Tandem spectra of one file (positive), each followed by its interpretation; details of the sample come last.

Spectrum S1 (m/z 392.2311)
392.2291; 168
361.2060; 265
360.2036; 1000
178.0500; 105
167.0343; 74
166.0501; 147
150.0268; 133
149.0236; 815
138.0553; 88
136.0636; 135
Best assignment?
Mass differences fit CH4O to 360.2036. No confident formula. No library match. Eluted at 2.3 min.

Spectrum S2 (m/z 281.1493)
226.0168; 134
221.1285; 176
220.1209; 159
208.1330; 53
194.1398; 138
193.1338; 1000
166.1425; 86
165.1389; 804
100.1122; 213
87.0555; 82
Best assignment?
Mass differences fit C2H4O2 to 221.1285. By mass alone: 165.1389 C10H17N2+, 100.1122 C6H14N+, 87.0555 C3H7N2O+. Candidate ion formulas, none certain: C14H21N2O4+ 0.49. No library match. Eluted at 2.9 min.

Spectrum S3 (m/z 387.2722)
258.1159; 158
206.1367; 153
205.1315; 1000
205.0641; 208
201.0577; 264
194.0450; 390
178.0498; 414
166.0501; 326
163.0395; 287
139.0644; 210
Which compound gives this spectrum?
Tentative composition C20H36N4NaO2+. A better scan would help confirm this. (p = 0.75). Eluted at 2.9 min.
Fragment ions: m/z 205.1315 C10H18N2NaO+ (loss of C10H18N2O)

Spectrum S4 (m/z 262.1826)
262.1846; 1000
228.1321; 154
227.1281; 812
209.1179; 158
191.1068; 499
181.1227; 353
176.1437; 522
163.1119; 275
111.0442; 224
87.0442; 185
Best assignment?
By mass alone: 87.0442 C4H7O2+. No confident formula. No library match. Eluted at 3.0 min.

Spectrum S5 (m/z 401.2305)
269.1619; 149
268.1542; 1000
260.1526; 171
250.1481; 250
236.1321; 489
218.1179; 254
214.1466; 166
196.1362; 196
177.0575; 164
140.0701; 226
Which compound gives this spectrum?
No confident formula. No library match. Eluted at 3.0 min.

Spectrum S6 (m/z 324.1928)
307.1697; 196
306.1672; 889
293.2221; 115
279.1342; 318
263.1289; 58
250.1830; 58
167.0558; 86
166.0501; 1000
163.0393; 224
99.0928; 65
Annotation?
Mass differences fit C2H7N to 279.1342. By mass alone: 99.0928 C5H11N2+. No confident formula. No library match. Eluted at 3.2 min.

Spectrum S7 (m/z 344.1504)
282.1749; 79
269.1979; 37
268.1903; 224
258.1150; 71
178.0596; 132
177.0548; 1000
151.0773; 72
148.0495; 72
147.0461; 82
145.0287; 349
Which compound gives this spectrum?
No confident formula. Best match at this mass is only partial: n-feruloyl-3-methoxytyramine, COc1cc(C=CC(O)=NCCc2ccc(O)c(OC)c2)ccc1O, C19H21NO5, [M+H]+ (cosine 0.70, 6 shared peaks). Eluted at 3.2 min.

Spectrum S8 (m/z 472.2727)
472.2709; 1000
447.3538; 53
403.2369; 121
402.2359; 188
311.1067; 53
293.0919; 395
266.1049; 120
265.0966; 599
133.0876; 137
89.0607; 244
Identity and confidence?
By mass alone: 89.0607 C4H9O2+. No confident formula. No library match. Eluted at 3.3 min.

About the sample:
Organism: Zea mays
Acquired on: Q-Exactive
Preparation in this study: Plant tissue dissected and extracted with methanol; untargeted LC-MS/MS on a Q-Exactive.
Material: corn plant tissue
Treatment: untreated control
Extract: methanol
Title: Corn-Bacillus Interaction V
Tags: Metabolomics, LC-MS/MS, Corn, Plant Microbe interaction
